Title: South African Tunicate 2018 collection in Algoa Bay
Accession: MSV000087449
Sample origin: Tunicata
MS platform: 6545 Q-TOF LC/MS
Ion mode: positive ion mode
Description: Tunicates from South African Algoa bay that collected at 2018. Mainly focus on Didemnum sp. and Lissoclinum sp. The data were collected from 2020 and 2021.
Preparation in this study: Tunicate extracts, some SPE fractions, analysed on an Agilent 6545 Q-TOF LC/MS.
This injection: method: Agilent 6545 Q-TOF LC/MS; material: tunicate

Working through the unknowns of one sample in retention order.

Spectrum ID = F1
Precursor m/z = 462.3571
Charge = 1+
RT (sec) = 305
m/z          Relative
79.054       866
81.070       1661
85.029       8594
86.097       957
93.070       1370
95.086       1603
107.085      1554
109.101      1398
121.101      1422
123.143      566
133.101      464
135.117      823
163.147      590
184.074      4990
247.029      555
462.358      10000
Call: Fragments with one fitting formula: 135.117 C10H15+, 133.101 C10H13+, 121.101 C9H13+, 109.101 C8H13+, 107.085 C8H11+, 95.086 C7H11+, 93.070 C7H9+, 86.097 C5H12N+, 85.029 C4H5O2+, 81.070 C6H9+, 79.054 C6H7+.

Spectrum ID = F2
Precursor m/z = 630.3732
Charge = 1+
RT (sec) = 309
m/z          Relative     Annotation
86.096       3127         C5H12N+
89.060       2644         C4H9O2+
95.086       221
133.086      1680         C6H13O3+
146.982      2751         C2H5NaO4P+
174.972      201
177.112      595          C8H17O4+
184.073      3022
252.167      203
313.274      1296         C19H37O3+
315.059      209
425.325      220
432.373      214
441.237      329
447.308      10000        C25H44NaO5+
459.279      674
571.300      6548         C27H49NaO9P+ (loss of C3H9N)
590.159      219
630.374      3164         C30H58NNaO9P+ (precursor)
Call: A weak lead: PC 22:1;O, C30H58NO9P, [M+Na]+.

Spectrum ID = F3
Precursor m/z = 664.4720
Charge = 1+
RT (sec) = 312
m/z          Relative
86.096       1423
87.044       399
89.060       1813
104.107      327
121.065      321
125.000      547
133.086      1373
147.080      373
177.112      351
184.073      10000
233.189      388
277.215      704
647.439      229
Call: Fragments with one fitting formula: 133.086 C6H13O3+, 89.060 C4H9O2+, 86.096 C5H12N+.

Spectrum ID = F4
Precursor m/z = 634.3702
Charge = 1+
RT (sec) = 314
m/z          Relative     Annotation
86.096       1510         C5H12N+
125.000      551          C2H6O4P+
146.982      227
184.073      10000
451.300      384
575.286      345
634.370      1420         C31H57NO10P+ (precursor)
Call: Likely formula C31H56NO10P ([M+H]+, ion C31H57NO10P+). Class: Glycerophospholipids.

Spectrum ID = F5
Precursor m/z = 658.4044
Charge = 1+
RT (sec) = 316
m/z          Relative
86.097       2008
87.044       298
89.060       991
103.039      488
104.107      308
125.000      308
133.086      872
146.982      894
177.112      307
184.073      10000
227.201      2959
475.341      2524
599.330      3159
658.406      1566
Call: Neutral losses: C3H9N to 599.330. Fragments with one fitting formula: 133.086 C6H13O3+, 89.060 C4H9O2+, 86.097 C5H12N+. Tentative formulas, best first: C34H57N3NaO8+, score 0.21; C32H62NNaO9P+, score 0.13.

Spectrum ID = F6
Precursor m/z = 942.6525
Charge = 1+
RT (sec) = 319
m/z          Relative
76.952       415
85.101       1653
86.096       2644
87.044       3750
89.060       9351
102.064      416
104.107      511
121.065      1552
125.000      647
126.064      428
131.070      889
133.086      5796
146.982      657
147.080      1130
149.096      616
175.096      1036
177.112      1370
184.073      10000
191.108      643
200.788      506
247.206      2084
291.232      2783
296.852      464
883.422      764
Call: Fragments with one fitting formula: 133.086 C6H13O3+, 131.070 C6H11O3+, 121.065 C8H9O+, 104.107 C5H14NO+, 89.060 C4H9O2+, 87.044 C4H7O2+, 86.096 C5H12N+, 85.101 C6H13+.

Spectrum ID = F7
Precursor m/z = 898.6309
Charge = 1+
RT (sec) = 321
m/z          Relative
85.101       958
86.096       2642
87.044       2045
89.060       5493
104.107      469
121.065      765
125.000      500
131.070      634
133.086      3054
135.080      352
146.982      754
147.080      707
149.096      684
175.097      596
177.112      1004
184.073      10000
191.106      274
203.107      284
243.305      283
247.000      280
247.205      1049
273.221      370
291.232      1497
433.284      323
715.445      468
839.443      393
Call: Fragments with one fitting formula: 149.096 C10H13O+, 133.086 C6H13O3+, 131.070 C6H11O3+, 121.065 C8H9O+, 89.060 C4H9O2+, 87.044 C4H7O2+, 86.096 C5H12N+, 85.101 C6H13+.

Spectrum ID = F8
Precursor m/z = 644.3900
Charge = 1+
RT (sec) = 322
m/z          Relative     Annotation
81.070       235
83.086       311
86.097       3479         C5H12N+
89.060       301
146.982      2830         C2H5NaO4P+
184.073      2465
313.273      551          C19H37O3+
407.278      338
461.324      7310         C26H46NaO5+
585.316      10000        C28H51NaO9P+ (loss of C3H9N)
644.390      5269         C31H60NNaO9P+ (precursor)
Call: The ion is C31H60NNaO9P+. Class: Glycerophospholipids.

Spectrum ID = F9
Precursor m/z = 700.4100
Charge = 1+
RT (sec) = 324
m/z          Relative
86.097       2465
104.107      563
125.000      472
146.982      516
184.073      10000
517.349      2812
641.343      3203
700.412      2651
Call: Fragments with one fitting formula: 104.107 C5H14NO+, 86.097 C5H12N+.

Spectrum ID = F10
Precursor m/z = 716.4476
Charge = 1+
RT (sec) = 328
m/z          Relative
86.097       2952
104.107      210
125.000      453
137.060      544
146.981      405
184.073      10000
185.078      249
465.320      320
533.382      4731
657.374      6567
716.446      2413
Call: Neutral losses: C3H9N to 657.374. Fragments with one fitting formula: 86.097 C5H12N+. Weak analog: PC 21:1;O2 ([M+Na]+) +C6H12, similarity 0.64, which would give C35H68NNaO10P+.

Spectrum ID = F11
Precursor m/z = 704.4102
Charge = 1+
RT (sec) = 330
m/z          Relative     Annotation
86.096       3901         C5H12N+
91.902       260
104.107      301
111.044      273
125.000      604
141.054      202
146.982      505          C2H5NaO4P+
184.073      8154
185.076      275
197.079      213
313.272      278
367.206      217
467.337      365
519.017      232
521.343      10000        C28H50NaO7+
645.336      8003         C30H55NaO11P+ (loss of C3H9N)
704.406      2094         C33H64NNaO11P+ (precursor)
Call: A weak lead: PC 25:1;O3, C33H64NO11P, [M+Na]+.

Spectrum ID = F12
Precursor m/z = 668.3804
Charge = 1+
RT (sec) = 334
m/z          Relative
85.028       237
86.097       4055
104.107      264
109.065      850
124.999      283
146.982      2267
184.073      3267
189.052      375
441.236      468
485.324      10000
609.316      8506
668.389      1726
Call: Fragments with one fitting formula: 109.065 C7H9O+, 86.097 C5H12N+.

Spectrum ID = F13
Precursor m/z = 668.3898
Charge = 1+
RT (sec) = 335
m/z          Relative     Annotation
86.097       3210         C5H12N+
109.065      587          C7H9O+
146.982      1843         C2H5NaO4P+
184.073      1223
189.052      390
441.238      482          C21H39NaO6P+
485.324      9136
609.316      10000        C30H51NaO9P+ (loss of C3H9N)
668.389      1870         C33H60NNaO9P+ (precursor)
Call: Best ion formula, uncertain: C33H60NNaO9P+.

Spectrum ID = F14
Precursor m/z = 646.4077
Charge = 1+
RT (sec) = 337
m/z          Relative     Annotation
86.097       1166         C5H12N+
104.107      212
125.000      519          C2H6O4P+
184.073      10000
646.408      1110         C33H61NO9P+ (precursor)
Call: Best ion formula, uncertain: C33H61NO9P+.

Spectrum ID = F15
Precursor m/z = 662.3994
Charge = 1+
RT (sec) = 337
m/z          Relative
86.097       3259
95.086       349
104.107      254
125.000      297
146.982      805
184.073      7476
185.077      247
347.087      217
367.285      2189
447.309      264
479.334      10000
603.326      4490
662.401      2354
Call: Neutral losses: C3H9N to 603.326. Fragments with one fitting formula: 86.097 C5H12N+. Tentative formulas, best first: C33H57N3NaO9+, score 0.36. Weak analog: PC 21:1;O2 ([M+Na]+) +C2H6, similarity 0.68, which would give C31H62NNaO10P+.

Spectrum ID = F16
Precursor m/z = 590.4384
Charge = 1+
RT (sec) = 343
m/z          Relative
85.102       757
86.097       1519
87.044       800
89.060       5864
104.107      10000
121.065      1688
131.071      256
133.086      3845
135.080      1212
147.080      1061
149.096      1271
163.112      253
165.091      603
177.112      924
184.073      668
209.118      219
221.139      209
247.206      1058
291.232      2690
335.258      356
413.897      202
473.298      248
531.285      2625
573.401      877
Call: Fragments with one fitting formula: 149.096 C10H13O+, 135.080 C9H11O+, 133.086 C6H13O3+, 121.065 C8H9O+, 104.107 C5H14NO+, 89.060 C4H9O2+, 87.044 C4H7O2+, 86.097 C5H12N+, 85.102 C6H13+. Tentative formulas, best first: C30H60N3O8+, score 0.24.
